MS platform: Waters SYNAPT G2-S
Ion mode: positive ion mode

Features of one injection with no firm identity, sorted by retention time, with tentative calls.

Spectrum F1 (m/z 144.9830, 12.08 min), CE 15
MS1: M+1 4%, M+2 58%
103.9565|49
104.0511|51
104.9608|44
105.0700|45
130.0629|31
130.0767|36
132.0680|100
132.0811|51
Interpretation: Tentative composition C5H2N2NaS+. A better scan would help confirm this. Some main peaks are unassigned, so the spectrum may be mixed.

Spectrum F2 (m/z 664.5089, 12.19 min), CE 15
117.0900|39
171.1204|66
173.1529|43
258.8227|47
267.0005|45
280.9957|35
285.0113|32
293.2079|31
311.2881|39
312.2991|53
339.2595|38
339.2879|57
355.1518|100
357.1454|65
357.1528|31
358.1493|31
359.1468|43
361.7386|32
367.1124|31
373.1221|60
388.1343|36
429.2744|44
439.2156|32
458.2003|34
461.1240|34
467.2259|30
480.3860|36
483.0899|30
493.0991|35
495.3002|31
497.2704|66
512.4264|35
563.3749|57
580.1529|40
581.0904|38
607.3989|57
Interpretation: Reads as multiply charged ion. This ion alone may not settle the call. The spectrum may be mixed.

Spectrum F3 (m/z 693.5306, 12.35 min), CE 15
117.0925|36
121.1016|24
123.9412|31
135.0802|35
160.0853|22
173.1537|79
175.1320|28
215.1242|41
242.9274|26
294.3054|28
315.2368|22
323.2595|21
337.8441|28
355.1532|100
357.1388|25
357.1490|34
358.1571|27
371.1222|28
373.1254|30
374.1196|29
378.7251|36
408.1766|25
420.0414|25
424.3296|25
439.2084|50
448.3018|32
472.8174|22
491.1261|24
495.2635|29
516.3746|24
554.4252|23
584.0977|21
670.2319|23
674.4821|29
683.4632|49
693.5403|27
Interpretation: Reads as multiply charged ion. This ion alone may not settle the call. The spectrum may be mixed.

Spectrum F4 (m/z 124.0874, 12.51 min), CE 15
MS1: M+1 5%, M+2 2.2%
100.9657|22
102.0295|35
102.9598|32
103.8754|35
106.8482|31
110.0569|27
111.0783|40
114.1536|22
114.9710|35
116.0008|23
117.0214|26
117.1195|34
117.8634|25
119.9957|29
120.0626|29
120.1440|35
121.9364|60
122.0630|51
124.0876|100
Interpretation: Tentative composition C6H10N3+. A better scan would help confirm this. Some main peaks are unassigned, so the spectrum may be mixed.

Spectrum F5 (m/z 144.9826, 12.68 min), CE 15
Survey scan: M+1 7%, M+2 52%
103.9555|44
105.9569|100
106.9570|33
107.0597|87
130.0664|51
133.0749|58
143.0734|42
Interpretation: Tentative composition C5H2N2NaS+. A better scan would help confirm this. Some main peaks are unassigned, so the spectrum may be mixed.

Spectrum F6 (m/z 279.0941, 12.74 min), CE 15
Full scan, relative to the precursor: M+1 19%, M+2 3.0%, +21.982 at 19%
116.0536|5
116.0596|2
122.9993|3
128.0641|10
134.0858|3
134.0956|6
160.0752|2
162.0718|3
170.0251|3
172.0915|2
173.0518|10
174.0540|3
181.0908|2
183.0370|4
201.0463|100 "C12H10OP+ loss of C6H6"
202.0472|8
209.0264|4
210.1273|4
219.1580|3
222.1072|3
222.1282|3
234.1028|2
240.1388|4
243.9281|6
248.9884|10
251.2501|3
266.0785|4
267.2677|2
279.0916|37 "C18H16OP+ precursor"
279.0968|12 "C18H16OP+ precursor"
Interpretation: [M+H]+ of C18H15OP, probably Triphenylphosphine oxide, O=P(c1ccccc1)(c1ccccc1)c1ccccc1. Class: Benzene and substituted derivatives.
Possible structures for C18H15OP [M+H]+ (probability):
Triphenylphosphine oxide, O=P(c1ccccc1)(c1ccccc1)c1ccccc1 (0.84)
none of these (0.16)

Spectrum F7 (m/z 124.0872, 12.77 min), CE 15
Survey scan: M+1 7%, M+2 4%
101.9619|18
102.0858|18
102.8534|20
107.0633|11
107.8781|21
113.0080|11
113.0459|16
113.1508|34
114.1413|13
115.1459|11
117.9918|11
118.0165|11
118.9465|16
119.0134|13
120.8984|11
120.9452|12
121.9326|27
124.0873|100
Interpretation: Composition C6H10N3+; not identified further. A better scan would help confirm this. Some main peaks are unassigned, so the spectrum may be mixed.

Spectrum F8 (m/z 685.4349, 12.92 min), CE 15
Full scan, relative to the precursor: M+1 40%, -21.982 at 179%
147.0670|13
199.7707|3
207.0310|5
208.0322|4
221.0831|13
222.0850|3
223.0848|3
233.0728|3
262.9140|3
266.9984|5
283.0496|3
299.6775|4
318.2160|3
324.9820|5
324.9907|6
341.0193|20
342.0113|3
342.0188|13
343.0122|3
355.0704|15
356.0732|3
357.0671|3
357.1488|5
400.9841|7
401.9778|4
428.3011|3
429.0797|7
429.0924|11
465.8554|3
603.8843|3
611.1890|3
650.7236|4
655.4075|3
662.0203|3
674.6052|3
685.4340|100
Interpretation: Composition C42H63NaO4P+; not identified further. This ion alone may not settle the call.

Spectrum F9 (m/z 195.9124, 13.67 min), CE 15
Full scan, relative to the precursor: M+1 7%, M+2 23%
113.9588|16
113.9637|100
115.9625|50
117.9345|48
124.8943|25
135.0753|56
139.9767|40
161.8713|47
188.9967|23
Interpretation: Reads as inorganic or metal-containing ion. A better scan would help confirm this.

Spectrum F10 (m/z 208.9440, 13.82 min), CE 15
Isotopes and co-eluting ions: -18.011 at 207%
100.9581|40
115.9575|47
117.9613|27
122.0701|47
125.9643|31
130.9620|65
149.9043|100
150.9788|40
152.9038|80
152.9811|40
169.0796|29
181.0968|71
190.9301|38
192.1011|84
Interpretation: Reads as inorganic or metal-containing ion. A better scan would help confirm this.

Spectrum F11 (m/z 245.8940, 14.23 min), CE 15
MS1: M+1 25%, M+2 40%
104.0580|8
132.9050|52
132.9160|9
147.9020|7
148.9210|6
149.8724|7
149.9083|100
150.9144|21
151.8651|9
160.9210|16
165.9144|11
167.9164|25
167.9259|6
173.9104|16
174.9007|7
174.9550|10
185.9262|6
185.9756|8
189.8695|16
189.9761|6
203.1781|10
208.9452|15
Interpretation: Reads as inorganic or metal-containing ion. A better scan would help confirm this.

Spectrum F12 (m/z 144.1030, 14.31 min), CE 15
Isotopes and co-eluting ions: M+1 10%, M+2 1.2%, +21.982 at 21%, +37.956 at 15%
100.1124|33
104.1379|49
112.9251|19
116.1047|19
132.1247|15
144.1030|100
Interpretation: Tentative composition C7H14NO2+. A better scan would help confirm this.

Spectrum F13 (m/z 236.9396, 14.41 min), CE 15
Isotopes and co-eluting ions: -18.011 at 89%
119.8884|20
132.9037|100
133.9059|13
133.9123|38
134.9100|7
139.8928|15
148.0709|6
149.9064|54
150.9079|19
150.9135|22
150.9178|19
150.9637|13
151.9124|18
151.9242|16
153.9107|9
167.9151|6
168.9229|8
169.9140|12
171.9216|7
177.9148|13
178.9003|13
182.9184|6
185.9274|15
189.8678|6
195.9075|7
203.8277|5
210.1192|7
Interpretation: Reads as inorganic or metal-containing ion.

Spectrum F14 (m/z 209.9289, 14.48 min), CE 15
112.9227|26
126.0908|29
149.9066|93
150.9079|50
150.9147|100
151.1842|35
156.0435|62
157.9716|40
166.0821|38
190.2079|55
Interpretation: Reads as inorganic or metal-containing ion. A better scan would help confirm this.

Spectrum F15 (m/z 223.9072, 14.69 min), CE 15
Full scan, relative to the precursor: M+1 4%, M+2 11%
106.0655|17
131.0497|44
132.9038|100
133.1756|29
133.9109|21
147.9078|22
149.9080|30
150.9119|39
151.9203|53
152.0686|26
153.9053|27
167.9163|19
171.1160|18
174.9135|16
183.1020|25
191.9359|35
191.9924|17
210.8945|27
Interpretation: Reads as inorganic or metal-containing ion. A better scan would help confirm this.

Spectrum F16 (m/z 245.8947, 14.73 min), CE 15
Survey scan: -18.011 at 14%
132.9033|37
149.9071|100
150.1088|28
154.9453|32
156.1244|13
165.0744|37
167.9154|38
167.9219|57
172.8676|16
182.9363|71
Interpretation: Reads as inorganic or metal-containing ion. A better scan would help confirm this.

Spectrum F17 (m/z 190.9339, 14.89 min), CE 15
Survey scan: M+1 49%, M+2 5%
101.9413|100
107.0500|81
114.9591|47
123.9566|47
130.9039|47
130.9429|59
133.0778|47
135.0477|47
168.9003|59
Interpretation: Reads as inorganic or metal-containing ion. A better scan would help confirm this.
